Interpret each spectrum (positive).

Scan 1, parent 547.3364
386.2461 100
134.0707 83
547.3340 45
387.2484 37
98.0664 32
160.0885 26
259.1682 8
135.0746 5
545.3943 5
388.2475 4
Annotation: Fragments with one fitting formula: 134.0707 C7H8N3+. Ranked ion formulas (unconfirmed): C28H48N2NaO7+ (score 0.17, explains 68%). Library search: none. Eluted at 268 s.

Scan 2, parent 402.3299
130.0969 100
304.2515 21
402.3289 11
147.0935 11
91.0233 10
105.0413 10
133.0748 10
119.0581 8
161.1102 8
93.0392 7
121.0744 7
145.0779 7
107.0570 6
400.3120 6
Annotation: Fragments with one fitting formula: 130.0969 C5H12N3O+. Formula: undetermined. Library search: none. Eluted at 260 s.

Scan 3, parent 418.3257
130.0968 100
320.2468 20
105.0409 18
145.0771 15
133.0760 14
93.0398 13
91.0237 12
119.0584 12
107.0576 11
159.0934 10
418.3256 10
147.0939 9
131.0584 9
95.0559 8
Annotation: Fragments with one fitting formula: 133.0760 C8H9N2+. Formula: undetermined. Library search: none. Eluted at 273 s.

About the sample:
Source given for the study: Moorena bouillonii
Mass spectrometer: impact HD
Material: cyanobacterial biomass
Latitude and longitude as deposited: 27.35 N, 33.91 E
Setting: Red Sea
Extract: dichloromethane-methanol (2:1)
Dataset: Moorena bouillonii extracts
